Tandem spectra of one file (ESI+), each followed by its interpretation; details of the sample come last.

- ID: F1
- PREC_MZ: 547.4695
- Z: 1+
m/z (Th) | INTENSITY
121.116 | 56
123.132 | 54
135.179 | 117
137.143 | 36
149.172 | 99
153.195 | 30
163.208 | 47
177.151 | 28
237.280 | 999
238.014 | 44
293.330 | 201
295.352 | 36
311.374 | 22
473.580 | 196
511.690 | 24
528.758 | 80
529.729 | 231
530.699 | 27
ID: Composition C35H63O4+; not identified further. This scan alone may not settle the call. Observed at 65.0 min.

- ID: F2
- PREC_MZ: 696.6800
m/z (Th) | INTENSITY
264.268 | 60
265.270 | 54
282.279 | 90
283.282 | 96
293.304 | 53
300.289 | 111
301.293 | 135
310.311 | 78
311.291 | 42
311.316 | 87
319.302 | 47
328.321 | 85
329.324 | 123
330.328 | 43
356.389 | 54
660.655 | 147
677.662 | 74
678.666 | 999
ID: Ion formula probably C44H90NO4+. This scan alone may not settle the call. Observed at 65.0 min.

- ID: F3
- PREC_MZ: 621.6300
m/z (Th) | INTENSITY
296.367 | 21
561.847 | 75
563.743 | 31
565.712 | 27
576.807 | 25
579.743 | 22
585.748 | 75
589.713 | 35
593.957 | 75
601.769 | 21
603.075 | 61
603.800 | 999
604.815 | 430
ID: Reads as inorganic or metal-containing ion. (p = 0.65). Observed at 65.0 min.

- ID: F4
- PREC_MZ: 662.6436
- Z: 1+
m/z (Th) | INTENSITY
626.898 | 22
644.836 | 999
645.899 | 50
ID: Composition C43H84NO3+; not identified further. This scan alone may not settle the call. Much of the strong signal is not assigned to this ion. Observed at 65.1 min.

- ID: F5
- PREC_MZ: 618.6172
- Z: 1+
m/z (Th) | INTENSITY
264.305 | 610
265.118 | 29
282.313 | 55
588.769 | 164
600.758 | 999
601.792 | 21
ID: Composition C41H80NO2+; not identified further. This scan alone may not settle the call. Much of the strong signal is not assigned to this ion. Observed at 65.1 min.

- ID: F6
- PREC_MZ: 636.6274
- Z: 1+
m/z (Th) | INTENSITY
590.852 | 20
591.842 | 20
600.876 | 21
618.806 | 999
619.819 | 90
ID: Ion formula probably C41H82NO3+. This scan alone may not settle the call. Observed at 65.1 min.

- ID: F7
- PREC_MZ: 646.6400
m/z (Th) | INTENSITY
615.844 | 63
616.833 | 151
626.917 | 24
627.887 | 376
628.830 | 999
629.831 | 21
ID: Reads as inorganic or metal-containing ion. (p = 0.80). Observed at 65.1 min.

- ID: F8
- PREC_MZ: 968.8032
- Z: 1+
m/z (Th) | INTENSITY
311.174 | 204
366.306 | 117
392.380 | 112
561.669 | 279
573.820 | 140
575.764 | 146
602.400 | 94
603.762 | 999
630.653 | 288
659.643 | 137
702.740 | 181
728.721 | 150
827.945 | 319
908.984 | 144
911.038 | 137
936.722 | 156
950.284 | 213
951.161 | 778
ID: Ion formula probably C57H111NO8P+. This scan alone may not settle the call. Observed at 65.2 min.

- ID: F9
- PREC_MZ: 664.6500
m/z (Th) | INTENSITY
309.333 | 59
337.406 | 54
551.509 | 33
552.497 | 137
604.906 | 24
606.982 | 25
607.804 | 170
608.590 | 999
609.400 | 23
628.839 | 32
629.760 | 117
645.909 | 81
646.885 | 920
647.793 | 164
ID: Reads as inorganic or metal-containing ion. (p = 0.80). Observed at 65.2 min.

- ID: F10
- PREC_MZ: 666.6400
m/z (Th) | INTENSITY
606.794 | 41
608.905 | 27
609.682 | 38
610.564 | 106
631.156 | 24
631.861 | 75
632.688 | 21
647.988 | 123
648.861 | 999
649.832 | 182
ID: Reads as inorganic or metal-containing ion. (p = 0.65). Observed at 65.2 min.

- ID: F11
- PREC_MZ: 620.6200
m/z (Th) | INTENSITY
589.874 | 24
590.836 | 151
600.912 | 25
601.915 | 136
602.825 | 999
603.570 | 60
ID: Reads as inorganic or metal-containing ion. (p = 0.65). Observed at 65.2 min.

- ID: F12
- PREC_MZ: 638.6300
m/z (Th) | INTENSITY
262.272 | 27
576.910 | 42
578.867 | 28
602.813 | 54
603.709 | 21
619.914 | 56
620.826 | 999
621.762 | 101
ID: Reads as inorganic or metal-containing ion. (p = 0.65). Observed at 65.2 min.

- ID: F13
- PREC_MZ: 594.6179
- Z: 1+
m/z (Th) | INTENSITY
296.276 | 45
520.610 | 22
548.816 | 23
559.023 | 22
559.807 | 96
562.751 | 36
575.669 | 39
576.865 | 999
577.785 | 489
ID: Composition C39H80NO2+; not identified further. This scan alone may not settle the call. Observed at 65.3 min.

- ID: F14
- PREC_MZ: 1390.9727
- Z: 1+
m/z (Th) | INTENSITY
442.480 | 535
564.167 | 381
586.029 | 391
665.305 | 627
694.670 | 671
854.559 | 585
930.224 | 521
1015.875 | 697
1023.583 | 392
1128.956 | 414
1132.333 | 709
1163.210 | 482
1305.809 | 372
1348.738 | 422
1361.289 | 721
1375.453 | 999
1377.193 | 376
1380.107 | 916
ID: Ion formula probably C75H142NO17P2+. This ion alone may not settle the call. Much of the strong signal is not assigned to this ion. Observed at 65.3 min.

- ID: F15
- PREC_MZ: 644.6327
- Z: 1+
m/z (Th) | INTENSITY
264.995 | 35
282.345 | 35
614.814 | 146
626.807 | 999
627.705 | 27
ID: Composition C43H82NO2+; not identified further. This scan alone may not settle the call. Much of the strong signal is not assigned to this ion. Observed at 65.4 min.

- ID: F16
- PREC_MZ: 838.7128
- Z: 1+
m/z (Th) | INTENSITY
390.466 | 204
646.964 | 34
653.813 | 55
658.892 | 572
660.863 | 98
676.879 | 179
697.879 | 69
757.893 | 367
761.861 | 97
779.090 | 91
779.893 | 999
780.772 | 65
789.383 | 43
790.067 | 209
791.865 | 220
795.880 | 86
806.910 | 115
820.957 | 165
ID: Composition C50H96NO8+; not identified further. This scan alone may not settle the call. Much of the strong signal is not assigned to this ion. Observed at 65.4 min.

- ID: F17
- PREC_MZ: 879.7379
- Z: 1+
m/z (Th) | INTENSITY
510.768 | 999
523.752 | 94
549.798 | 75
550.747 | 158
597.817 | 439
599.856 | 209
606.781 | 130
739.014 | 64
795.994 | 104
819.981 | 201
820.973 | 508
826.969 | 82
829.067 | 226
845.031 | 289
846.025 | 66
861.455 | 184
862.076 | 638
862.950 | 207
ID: Ion formula probably C52H99N2O8+. This ion alone may not settle the call. Much of the strong signal is not assigned to this ion. Observed at 65.4 min.

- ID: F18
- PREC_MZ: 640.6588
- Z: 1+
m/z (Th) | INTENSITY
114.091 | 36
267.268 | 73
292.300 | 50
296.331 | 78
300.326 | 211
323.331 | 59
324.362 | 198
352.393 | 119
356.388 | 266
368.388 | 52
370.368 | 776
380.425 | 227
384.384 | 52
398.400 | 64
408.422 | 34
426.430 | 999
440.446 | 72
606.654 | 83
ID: Ion formula probably C41H86NO3+. (p = 0.81). Observed at 65.4 min.
Peaks:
440.446 C28H58NO2+
426.430 C27H56NO2+
398.400 C25H52NO2+
384.384 C24H50NO2+
380.425 C26H54N+
370.368 C23H48NO2+
368.388 C24H50NO+
356.388 C23H50NO+
352.393 C24H50N+
324.362 C22H46N+
323.331 C22H43O+
300.326 C19H42NO+
296.331 C20H42N+
292.300 C20H38N+
267.268 C18H35O+

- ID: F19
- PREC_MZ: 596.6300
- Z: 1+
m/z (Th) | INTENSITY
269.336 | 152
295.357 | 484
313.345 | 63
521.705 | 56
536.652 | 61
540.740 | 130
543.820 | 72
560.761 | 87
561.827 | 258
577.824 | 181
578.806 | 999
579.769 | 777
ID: Reads as inorganic or metal-containing ion. (p = 0.65). Observed at 65.4 min.

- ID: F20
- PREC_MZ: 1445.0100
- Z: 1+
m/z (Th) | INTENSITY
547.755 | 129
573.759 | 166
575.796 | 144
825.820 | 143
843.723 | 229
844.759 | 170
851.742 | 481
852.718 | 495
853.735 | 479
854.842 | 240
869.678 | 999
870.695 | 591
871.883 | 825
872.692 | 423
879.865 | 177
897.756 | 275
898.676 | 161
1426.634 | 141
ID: Ion formula probably C79H148NO17P2+. This scan alone may not settle the call. Much of the strong signal is not assigned to this ion. Observed at 65.4 min.

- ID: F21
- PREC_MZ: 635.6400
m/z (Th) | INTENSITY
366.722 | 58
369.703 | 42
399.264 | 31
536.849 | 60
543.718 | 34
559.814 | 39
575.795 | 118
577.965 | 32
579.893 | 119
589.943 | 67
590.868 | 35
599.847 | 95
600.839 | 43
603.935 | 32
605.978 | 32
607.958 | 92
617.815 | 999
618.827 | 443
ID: Reads as inorganic or metal-containing ion. (p = 0.65). Observed at 65.5 min.

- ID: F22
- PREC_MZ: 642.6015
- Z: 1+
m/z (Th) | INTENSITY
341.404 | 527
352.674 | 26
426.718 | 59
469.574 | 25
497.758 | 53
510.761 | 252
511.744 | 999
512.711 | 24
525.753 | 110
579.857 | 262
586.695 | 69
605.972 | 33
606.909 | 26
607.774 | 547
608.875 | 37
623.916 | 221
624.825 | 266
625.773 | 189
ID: Ion formula probably C39H80NO5+. Much of the strong signal is not assigned to this ion. Observed at 65.5 min.

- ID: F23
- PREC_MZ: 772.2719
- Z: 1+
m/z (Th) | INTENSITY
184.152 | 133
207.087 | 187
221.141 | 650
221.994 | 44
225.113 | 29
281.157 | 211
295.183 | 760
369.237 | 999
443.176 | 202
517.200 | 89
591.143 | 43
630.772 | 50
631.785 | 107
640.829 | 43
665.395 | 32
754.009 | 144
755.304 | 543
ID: Reads as siloxane background ion. This scan alone may not settle the call. (p = 0.93). Observed at 65.5 min.

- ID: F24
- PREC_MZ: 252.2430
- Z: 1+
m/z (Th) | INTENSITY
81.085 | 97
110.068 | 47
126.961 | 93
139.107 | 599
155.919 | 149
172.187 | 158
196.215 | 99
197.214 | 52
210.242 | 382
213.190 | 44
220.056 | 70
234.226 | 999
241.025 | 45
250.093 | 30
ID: Composition C15H30N3+; not identified further. This scan alone may not settle the call. Much of the strong signal is not assigned to this ion. Observed at 65.6 min.

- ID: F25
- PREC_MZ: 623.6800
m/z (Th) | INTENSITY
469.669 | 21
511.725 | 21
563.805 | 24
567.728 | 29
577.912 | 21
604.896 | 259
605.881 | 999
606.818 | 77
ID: Reads as inorganic or metal-containing ion. (p = 0.65). Observed at 65.6 min.

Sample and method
Organism or sample type: Homo sapiens
Acquired on: LTQ Orbitrap Velos
Sample: time: 0 h; material: primary human airway epithelial cells; method: lipidomics LC-MS/MS positive mode, HSS T3 column, LTQ Orbitrap Velos; treatment: mock infection
Data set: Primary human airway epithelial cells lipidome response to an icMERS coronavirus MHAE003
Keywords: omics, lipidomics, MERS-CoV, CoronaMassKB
